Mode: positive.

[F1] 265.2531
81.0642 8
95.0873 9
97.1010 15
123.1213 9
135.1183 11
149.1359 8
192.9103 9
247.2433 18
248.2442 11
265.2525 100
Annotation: Peaks explained: 247.2433 C18H31+, 135.1183 C10H15+, 97.1010 C7H13+. Ion formula C18H33O+; adduct and structure open. Retention time: 6.5 min.

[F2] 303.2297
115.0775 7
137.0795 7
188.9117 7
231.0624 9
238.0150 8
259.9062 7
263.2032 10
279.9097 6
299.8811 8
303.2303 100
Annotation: Ion formula C18H32NaO2+; adduct and structure open. This ion alone may not settle the call. Retention time: 6.8 min.

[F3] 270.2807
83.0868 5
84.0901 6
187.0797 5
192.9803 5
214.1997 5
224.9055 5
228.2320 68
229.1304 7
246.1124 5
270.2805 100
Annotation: Fragment formulas: 228.2320 C14H30NO+, 83.0868 C6H11+. Ion formula probably C17H36NO+. Retention time: 6.6 min.
Ranked candidates for C17H35NO [M+H]+: 0.10 N-(propan-2-yl)tetradecanamide, CCCCCCCCCCCCCC(=O)NC(C)C | 0.04 12-methyl-N-propan-2-yltridecanamide, CC(C)CCCCCCCCCCC(=O)NC(C)C | 0.86 other

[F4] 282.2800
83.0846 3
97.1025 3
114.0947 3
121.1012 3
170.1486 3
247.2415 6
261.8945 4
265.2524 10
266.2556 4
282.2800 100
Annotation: Assigned ions: 265.2524 C18H33O+, 247.2415 C18H31+. A weak lead: FA 18:1 amide, C18H35NO, [M+H]+. Retention time: 6.4 min.

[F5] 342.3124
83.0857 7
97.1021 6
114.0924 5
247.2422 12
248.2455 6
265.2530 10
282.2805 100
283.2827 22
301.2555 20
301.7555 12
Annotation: Tentative formulas, best first: C19H40N3O2+, score 0.15. Retention time: 6.5 min.

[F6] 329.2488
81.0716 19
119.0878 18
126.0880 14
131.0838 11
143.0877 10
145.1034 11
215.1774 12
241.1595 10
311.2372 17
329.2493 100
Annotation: Fragments: 311.2372 C22H31O+, 241.1595 C17H21O+. Ion formula C22H33O2+; adduct and structure open. Retention time: 6.5 min.

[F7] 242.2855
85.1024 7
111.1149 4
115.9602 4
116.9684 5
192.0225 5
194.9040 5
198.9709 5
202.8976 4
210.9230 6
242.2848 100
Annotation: Ion formula probably C16H36N+. Retention time: 7.0 min.

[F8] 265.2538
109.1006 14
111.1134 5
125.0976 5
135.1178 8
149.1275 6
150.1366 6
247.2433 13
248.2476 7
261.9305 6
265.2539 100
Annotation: Peaks explained: 247.2433 C18H31+, 135.1178 C10H15+, 125.0976 C8H13O+, 109.1006 C8H13+. Ion formula C18H33O+; adduct and structure open. Retention time: 6.5 min.

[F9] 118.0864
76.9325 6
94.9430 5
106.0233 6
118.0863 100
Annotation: Ion formula probably C5H12NO2+. Retention time: 6.6 min.

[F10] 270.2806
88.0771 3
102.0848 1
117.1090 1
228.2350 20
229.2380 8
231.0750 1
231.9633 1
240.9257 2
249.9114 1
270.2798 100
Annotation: Ion formula C17H36NO+; adduct and structure open. A better scan would help confirm this. Retention time: 6.6 min.

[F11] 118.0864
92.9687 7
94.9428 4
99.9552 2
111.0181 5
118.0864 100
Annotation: Ion formula C5H12NO2+; adduct and structure open. Retention time: 7.1 min.

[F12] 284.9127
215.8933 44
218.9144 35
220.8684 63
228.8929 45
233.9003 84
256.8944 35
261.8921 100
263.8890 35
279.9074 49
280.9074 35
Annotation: No confident match or formula. Retention time: 6.9 min.

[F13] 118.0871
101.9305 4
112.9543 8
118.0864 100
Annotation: Ion formula probably C5H12NO2+. A better scan would help confirm this. Retention time: 6.4 min.

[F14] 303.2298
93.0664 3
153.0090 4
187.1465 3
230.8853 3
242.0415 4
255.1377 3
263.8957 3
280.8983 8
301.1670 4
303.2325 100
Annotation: Ion formula C18H32NaO2+; adduct and structure open. This ion alone may not settle the call. Retention time: 6.8 min.

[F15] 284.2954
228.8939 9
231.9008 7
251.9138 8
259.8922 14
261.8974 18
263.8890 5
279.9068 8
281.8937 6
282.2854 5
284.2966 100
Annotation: Ion formula probably C18H38NO+. Retention time: 7.1 min.

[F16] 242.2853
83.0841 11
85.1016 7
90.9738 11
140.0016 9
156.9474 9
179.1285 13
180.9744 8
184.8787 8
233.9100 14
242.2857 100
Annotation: Ion formula probably C16H36N+. A better scan would help confirm this. Retention time: 6.5 min.

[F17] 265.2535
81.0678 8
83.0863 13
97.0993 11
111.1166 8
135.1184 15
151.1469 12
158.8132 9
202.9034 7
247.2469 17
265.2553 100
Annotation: Assigned ions: 111.1166 C8H15+, 83.0863 C6H11+. Ion formula C18H33O+; adduct and structure open. Retention time: 6.5 min.

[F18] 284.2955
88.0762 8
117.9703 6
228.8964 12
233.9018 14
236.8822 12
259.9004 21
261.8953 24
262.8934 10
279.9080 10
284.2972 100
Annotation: Ion formula probably C18H38NO+. Retention time: 7.1 min.

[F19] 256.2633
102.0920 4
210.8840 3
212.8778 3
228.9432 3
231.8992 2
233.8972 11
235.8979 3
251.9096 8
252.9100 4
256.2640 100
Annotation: Ion formula C16H34NO+; adduct and structure open. A better scan would help confirm this. Retention time: 6.1 min.

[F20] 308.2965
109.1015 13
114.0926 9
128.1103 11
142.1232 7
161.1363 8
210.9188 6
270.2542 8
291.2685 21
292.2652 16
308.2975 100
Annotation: Fragment formulas: 292.2652 C19H34NO+, 291.2685 C20H35O+, 142.1232 C8H16NO+, 114.0926 C6H12NO+, 109.1015 C8H13+. Ion formula probably C20H38NO+. Retention time: 6.9 min.

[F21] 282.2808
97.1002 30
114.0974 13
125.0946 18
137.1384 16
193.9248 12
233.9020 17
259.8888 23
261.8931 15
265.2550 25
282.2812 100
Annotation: Main product ions: 265.2550 C18H33O+, 97.1002 C7H13+. Ion formula probably C18H36NO+. Retention time: 6.4 min.

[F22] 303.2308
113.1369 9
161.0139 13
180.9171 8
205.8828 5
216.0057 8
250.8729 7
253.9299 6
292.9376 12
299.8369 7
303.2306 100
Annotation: Ion formula C18H32NaO2+; adduct and structure open. This ion alone may not settle the call. Retention time: 6.7 min.

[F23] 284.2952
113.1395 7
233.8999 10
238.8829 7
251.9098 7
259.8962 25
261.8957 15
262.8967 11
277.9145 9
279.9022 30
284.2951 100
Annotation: Ion formula probably C18H38NO+. Retention time: 7.0 min.

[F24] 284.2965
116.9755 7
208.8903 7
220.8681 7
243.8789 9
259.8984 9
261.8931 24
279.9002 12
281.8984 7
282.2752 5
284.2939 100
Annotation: Ion formula probably C18H38NO+. A better scan would help confirm this. Retention time: 7.1 min.

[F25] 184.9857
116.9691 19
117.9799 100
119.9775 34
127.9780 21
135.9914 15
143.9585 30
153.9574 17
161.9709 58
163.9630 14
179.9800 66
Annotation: Reads as inorganic or metal-containing ion. Retention time: 6.9 min.

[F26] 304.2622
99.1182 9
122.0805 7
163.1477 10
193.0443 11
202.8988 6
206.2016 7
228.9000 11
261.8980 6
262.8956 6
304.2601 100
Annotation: Ion formula C18H35NNaO+; adduct and structure open. This ion alone may not settle the call. Retention time: 6.5 min.

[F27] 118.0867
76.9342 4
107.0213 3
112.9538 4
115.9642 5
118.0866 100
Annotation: Ion formula probably C5H12NO2+. Retention time: 6.4 min.

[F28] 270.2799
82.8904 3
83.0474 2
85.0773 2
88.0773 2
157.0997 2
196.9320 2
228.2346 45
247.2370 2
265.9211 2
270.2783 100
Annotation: Ion formula C17H36NO+; adduct and structure open. A better scan would help confirm this. Retention time: 6.6 min.

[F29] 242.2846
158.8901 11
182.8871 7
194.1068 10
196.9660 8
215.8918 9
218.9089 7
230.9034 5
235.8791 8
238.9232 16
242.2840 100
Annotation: Ion formula C16H36N+; adduct and structure open. Retention time: 6.4 min.

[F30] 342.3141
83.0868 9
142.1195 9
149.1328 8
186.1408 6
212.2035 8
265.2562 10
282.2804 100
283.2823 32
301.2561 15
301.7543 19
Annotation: Not annotated. Retention time: 6.5 min.

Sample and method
Mass spectrometer: maXis
Run details: run type: pooled QC
Dataset: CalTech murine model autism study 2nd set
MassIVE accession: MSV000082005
